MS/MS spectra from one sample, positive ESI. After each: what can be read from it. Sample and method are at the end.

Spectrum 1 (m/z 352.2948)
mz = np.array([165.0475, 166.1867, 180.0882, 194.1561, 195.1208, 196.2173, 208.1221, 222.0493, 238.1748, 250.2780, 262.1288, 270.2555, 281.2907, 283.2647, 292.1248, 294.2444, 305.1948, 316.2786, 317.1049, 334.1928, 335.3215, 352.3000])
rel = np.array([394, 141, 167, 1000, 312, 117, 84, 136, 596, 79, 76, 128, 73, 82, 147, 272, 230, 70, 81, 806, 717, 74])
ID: Tentative composition C20H38N3O2+. A better scan would help confirm this. Some main peaks are unassigned, so the spectrum may be mixed. RT 544 s.

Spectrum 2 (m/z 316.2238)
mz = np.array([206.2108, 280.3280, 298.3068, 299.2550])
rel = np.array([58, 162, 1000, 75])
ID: Ion formula C18H31NNaO2+; adduct and structure open. This ion alone may not settle the call. Some main peaks are unassigned, so the spectrum may be mixed. RT 568 s.

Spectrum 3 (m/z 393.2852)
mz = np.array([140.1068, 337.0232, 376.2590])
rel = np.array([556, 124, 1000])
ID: Losses from the precursor: NH3 to 376.2590. Ion formula C21H37N4O3+; adduct and structure open. A better scan would help confirm this. Confidence 0.94. RT 524 s.

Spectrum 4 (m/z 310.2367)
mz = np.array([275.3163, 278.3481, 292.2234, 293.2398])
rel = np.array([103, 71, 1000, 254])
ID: Tentative composition C18H32NO3+. RT 546 s.

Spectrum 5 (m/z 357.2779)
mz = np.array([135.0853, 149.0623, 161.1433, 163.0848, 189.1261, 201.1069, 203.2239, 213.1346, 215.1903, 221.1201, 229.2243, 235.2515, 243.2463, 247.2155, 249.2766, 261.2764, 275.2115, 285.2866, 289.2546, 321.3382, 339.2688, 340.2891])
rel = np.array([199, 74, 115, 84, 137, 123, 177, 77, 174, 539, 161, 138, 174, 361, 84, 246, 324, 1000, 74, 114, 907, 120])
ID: Losses from the precursor: H2O to 339.2688. Tentative composition C24H37O2+. Some main peaks are unassigned, so the spectrum may be mixed. RT 560 s.

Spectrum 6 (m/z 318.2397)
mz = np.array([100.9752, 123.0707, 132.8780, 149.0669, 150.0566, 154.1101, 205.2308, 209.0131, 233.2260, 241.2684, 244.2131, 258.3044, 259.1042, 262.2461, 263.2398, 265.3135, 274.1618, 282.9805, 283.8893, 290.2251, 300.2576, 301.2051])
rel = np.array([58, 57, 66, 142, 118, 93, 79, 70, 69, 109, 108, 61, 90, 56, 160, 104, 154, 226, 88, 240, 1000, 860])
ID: Ion formula C18H33NNaO2+; adduct and structure open. This ion alone may not settle the call. Some main peaks are unassigned, so the spectrum may be mixed. RT 553 s.

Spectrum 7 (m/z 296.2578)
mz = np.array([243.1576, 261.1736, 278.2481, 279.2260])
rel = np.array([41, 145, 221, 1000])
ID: Losses from the precursor: H2O to 278.2481. Ion formula C18H34NO2+; adduct and structure open. A better scan would help confirm this. Some main peaks are unassigned, so the spectrum may be mixed. RT 562 s.

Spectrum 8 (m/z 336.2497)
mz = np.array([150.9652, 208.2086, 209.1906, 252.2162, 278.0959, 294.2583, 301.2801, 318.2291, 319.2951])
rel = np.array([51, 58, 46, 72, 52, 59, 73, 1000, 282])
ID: Ion formula C18H35NNaO3+; adduct and structure open. This ion alone may not settle the call. Some main peaks are unassigned, so the spectrum may be mixed. RT 547 s.

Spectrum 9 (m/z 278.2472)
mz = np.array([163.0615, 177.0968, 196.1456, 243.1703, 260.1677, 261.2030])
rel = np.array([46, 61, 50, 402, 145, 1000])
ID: Ion formula C18H32NO+; adduct and structure open. A better scan would help confirm this. Some main peaks are unassigned, so the spectrum may be mixed. RT 527 s.

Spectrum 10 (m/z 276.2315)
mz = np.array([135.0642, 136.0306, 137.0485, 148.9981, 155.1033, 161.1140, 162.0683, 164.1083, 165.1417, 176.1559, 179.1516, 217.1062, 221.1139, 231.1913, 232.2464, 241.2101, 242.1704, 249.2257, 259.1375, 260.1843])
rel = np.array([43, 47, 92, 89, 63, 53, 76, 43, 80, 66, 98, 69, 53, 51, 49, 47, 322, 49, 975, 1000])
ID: Ion formula C18H30NO+; adduct and structure open. A better scan would help confirm this. Some main peaks are unassigned, so the spectrum may be mixed. RT 528 s.

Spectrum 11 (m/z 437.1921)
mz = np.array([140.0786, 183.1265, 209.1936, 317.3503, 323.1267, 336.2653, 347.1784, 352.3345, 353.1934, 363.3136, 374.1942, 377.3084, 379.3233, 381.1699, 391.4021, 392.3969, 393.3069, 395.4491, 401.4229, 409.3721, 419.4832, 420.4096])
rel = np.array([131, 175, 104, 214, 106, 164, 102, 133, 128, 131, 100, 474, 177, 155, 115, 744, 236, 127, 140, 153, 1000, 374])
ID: Main product ions: 381.1699 C23H25O5+, 323.1267 C20H19O4+. Tentative composition C24H30NaO6+. Some main peaks are unassigned, so the spectrum may be mixed. RT 543 s.

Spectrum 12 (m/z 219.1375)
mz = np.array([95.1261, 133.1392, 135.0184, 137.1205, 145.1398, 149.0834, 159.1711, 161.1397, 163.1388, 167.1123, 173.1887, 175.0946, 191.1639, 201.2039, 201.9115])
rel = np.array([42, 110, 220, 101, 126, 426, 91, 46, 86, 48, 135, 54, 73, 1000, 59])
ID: Ion formula C14H19O2+; adduct and structure open. A better scan would help confirm this. Some main peaks are unassigned, so the spectrum may be mixed. RT 549 s.

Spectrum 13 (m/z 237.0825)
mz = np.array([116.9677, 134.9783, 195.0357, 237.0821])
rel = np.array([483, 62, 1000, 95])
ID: Likely calcium adduct ion: CaC8H21O3S+. Confidence 0.93. RT 564 s.

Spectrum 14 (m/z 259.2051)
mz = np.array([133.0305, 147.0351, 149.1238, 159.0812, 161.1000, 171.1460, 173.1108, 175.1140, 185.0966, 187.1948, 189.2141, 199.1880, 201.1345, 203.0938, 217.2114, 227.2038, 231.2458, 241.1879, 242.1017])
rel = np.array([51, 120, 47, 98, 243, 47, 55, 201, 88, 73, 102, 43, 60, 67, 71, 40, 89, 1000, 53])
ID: Tentative composition C18H27O+. A better scan would help confirm this. Some main peaks are unassigned, so the spectrum may be mixed. RT 561 s.

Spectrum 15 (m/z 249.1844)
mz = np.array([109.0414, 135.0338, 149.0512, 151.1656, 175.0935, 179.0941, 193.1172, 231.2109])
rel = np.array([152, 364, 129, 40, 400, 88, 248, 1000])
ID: Ion formula C16H25O2+; adduct and structure open. A better scan would help confirm this. Some main peaks are unassigned, so the spectrum may be mixed. RT 567 s.

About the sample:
Source: Homo sapiens
MS platform: LTQ Orbitrap Velos
Study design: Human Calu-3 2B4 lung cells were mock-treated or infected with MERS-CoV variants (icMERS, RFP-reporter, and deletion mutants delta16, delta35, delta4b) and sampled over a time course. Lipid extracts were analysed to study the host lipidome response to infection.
Time: 12 hours
Treatment: MERS-CoV delta4b mutant infection
Method: lipidomics, positive mode
Material: Calu-3 2B4 cells
Study: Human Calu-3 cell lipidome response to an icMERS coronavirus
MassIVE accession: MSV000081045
